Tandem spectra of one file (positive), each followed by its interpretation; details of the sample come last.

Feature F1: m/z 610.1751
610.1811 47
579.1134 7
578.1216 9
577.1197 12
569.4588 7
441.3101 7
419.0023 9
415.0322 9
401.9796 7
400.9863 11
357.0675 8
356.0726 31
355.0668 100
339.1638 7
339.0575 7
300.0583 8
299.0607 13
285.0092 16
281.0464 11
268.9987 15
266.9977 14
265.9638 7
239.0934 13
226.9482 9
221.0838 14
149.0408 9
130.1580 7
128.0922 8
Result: Reads as siloxane background ion. This scan alone may not settle the call. Eluted at 664 s.

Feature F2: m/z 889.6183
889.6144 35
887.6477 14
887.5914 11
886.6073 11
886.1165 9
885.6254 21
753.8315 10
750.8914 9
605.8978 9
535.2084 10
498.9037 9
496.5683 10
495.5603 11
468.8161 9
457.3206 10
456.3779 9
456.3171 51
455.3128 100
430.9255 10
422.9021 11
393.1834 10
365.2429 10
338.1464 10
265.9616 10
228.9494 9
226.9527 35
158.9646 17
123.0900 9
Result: Ion formula probably C46H90NaO14+. Another ion of the same compound would help confirm this. Eluted at 659 s.

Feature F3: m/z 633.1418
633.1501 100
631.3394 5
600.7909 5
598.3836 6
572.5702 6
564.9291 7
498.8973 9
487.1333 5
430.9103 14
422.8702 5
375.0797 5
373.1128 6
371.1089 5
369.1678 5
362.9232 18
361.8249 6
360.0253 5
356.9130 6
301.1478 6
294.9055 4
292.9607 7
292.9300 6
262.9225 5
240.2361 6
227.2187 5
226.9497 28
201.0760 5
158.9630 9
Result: Ion formula probably C27H30NaO16+. This scan alone may not settle the call. Eluted at 580 s.

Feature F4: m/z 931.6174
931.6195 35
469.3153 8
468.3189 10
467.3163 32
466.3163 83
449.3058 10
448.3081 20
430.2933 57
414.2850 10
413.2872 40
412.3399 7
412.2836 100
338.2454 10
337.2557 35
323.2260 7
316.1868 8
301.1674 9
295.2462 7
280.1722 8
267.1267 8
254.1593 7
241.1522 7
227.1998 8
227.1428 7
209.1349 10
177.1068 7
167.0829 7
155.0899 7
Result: Ion formula probably C52H87N2O12+. Eluted at 183 s.

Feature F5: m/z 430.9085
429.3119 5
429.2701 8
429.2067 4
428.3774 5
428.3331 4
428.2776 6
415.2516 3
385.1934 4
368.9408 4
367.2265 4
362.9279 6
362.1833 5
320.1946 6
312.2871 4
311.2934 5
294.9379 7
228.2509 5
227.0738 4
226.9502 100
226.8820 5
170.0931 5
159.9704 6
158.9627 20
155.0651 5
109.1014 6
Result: Reads as inorganic or metal-containing ion. Eluted at 736 s.

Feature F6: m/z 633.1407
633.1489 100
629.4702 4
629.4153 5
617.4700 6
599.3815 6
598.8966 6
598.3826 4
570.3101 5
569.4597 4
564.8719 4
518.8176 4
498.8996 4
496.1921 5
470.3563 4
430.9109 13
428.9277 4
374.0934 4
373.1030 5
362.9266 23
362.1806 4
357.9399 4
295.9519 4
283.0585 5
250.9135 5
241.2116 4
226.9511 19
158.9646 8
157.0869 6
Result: Ion formula probably C27H30NaO16+. This scan alone may not settle the call. Eluted at 581 s.

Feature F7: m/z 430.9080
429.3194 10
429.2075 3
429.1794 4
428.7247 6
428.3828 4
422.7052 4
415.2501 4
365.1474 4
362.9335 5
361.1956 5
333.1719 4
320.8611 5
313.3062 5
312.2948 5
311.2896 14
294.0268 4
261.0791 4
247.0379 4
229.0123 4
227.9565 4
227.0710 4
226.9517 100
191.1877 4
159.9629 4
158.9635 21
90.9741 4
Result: Reads as inorganic or metal-containing ion. Eluted at 737 s.

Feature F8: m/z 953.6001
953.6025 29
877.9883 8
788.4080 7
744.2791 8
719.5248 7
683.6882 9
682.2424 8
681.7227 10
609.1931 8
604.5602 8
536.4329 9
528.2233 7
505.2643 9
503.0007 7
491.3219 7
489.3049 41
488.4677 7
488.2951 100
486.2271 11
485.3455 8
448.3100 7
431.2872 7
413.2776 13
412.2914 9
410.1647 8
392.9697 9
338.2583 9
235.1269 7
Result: Assigned ions: 412.2914 C19H42NO8+, 235.1269 C9H19N2O5+. Ion formula probably C52H86N2NaO12+. Eluted at 183 s.

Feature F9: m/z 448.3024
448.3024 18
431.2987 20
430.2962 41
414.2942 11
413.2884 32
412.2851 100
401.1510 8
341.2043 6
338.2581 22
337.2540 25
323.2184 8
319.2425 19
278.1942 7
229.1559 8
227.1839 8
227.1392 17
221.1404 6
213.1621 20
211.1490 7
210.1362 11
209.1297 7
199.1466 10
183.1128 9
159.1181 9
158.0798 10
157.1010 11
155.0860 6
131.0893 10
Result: Tentatively glycocholic acid, CC(CCC(=O)NCC(=O)O)C1CCC2C3C(O)CC4CC(O)CCC4(C)C3CC(O)C12C (C26H43NO6, [M+H-H2O]+). Eluted at 181 s.
Structure candidates, most likely first: glycocholic acid, CC(CCC(=O)NCC(=O)O)C1CCC2C3C(O)CC4CC(O)CCC4(C)C3CC(O)C12C as [M+H-H2O]+: 61% | 7-oxo-glycolithocholate, CC(CCC(=O)NCC(=O)O)C1CCC2C3C(=O)CC4CC(O)CCC4(C)C3CCC12C as [M+H]+: 7% | something else: 32%

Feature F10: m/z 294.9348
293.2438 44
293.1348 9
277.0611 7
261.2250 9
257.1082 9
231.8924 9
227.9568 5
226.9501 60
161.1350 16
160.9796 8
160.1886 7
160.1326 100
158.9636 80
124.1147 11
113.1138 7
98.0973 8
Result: Reads as inorganic or metal-containing ion. Eluted at 746 s.

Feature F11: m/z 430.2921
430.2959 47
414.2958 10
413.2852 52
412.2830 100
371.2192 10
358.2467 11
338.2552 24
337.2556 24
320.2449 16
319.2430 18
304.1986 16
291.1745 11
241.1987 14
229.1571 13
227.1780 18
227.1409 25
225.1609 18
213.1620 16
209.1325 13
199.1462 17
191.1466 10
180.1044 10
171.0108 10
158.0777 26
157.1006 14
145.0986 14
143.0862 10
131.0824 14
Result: Losses from the precursor: H2O to 412.2830, C3H9N to 371.2192. Ion formula probably C26H40NO4+. Eluted at 181 s.

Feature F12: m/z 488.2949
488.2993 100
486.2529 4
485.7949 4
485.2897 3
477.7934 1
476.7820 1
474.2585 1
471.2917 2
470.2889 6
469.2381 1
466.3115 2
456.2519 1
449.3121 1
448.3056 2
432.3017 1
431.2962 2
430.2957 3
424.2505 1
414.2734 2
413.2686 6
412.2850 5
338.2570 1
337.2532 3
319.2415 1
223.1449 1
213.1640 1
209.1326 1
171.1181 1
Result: Fragment formulas: 470.2889 C26H41NNaO5+, 213.1640 C16H21+, 209.1326 C16H17+, 171.1181 C13H15+. Tentatively glycocholic acid, CC(CCC(=O)NCC(=O)O)C1CCC2C3C(O)CC4CC(O)CCC4(C)C3CC(O)C12C or a related isomer (C26H43NO6, [M+Na]+). Eluted at 181 s.

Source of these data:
Organism or sample type: Cyanobacteria
Mass spectrometer: maXis
Preparation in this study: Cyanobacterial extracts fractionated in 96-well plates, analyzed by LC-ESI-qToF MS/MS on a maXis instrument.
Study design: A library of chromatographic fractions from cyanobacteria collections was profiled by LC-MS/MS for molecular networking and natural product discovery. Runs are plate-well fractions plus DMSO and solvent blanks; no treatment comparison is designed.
Method: LC-ESI-qToF MS/MS, maXis
Title: Cyanobacteria
